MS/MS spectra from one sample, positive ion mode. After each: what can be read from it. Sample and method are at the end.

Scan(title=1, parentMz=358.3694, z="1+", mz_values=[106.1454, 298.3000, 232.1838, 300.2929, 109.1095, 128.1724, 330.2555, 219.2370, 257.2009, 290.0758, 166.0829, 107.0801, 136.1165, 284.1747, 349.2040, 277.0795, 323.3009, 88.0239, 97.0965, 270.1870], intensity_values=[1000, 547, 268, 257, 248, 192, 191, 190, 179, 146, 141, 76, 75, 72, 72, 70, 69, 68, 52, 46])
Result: Tentative composition C22H48NO2+. Much of the strong signal is not assigned to this ion. Observed at 1436 s.

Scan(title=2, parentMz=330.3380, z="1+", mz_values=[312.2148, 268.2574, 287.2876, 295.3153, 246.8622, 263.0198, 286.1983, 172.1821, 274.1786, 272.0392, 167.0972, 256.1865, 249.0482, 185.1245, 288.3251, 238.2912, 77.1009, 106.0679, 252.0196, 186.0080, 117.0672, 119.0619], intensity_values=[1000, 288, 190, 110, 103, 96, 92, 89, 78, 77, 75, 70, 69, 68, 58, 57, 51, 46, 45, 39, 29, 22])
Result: Tentative composition C20H44NO2+. A better scan would help confirm this. Much of the strong signal is not assigned to this ion. Observed at 1428 s.

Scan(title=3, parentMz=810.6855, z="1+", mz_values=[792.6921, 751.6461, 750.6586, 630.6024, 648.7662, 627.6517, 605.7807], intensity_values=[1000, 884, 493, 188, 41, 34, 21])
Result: Tentative composition C48H92NO8+. A better scan would help confirm this. Observed at 1418 s.

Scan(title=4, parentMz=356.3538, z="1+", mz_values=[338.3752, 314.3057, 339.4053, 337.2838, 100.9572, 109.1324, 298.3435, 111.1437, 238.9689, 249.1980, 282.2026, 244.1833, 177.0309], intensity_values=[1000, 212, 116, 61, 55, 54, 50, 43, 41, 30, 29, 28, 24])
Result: Ion formula C22H46NO2+; adduct and structure open. Much of the strong signal is not assigned to this ion. Observed at 1441 s.

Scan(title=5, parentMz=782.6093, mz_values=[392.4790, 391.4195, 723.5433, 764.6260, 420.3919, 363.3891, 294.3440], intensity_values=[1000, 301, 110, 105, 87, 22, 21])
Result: Tentative composition C45H85NO7P+. Much of the strong signal is not assigned to this ion. Observed at 1424 s.

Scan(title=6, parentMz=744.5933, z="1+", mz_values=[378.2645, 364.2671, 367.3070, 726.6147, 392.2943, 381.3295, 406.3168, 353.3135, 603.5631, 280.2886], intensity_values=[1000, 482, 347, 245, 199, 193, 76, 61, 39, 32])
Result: Tentative composition C42H83NO7P+. A better scan would help confirm this. Observed at 1416 s.

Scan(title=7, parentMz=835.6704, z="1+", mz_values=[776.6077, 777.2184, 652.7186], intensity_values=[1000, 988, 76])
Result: Probably SM 42:2;O2, C47H93N2O6P, as [M+Na]+. A better scan would help confirm this. Observed at 1419 s.

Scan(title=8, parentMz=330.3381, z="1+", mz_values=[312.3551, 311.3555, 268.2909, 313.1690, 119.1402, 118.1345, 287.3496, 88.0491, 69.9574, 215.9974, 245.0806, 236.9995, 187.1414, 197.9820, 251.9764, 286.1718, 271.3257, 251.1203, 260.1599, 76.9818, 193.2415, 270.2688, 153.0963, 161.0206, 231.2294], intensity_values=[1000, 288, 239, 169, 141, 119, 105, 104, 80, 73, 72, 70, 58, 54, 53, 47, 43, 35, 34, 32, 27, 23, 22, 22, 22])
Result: Tentative composition C20H44NO2+. Much of the strong signal is not assigned to this ion. Observed at 1420 s.

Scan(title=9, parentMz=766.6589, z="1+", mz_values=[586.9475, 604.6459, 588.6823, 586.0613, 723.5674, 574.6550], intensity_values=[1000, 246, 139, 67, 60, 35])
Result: Ion formula C46H88NO7+; adduct and structure open. A better scan would help confirm this. Much of the strong signal is not assigned to this ion. Observed at 1422 s.

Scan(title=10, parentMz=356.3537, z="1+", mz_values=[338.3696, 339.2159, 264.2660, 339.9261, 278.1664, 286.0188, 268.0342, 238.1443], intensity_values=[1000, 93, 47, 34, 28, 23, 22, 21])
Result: Tentative composition C22H46NO2+. Much of the strong signal is not assigned to this ion. Observed at 1423 s.

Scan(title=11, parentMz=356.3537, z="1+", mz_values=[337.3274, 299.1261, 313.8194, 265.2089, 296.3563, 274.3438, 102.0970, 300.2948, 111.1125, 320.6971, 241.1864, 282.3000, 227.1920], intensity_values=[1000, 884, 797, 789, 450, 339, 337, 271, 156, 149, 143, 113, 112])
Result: Tentative composition C22H46NO2+. Much of the strong signal is not assigned to this ion. Observed at 1414 s.

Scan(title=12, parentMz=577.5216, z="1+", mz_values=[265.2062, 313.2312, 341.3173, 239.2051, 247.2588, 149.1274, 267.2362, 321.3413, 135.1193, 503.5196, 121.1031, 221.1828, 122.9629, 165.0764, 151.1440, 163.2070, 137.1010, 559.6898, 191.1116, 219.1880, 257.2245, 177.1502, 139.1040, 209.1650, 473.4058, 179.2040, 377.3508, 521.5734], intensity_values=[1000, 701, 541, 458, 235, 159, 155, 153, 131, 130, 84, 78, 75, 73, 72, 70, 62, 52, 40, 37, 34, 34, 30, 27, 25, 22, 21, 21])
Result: Tentative composition C37H69O4+. A better scan would help confirm this. Much of the strong signal is not assigned to this ion. Observed at 1414 s.

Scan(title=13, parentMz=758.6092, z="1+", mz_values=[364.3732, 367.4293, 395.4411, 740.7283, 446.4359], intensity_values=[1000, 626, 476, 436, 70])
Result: Tentative composition C43H85NO7P+. Observed at 1443 s.

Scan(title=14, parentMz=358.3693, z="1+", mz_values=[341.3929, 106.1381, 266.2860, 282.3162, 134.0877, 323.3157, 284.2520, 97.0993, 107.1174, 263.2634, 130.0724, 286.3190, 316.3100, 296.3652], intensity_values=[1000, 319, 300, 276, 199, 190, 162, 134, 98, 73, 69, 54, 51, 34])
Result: Tentative composition C22H48NO2+. Much of the strong signal is not assigned to this ion. Observed at 1417 s.

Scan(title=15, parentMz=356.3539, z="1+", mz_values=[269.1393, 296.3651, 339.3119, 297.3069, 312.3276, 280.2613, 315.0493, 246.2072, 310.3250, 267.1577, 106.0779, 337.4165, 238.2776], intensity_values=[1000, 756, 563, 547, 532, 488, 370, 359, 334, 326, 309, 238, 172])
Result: Tentative composition C22H46NO2+. Much of the strong signal is not assigned to this ion. Observed at 1431 s.

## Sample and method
Species: Homo sapiens
MS platform: LTQ Orbitrap Velos
Preparation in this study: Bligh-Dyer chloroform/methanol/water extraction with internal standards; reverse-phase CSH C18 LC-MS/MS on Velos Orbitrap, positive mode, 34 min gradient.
This injection: treatment: viral protein orf10 plasmid; material: cells; time: 48 h; strain: HEK293T
Data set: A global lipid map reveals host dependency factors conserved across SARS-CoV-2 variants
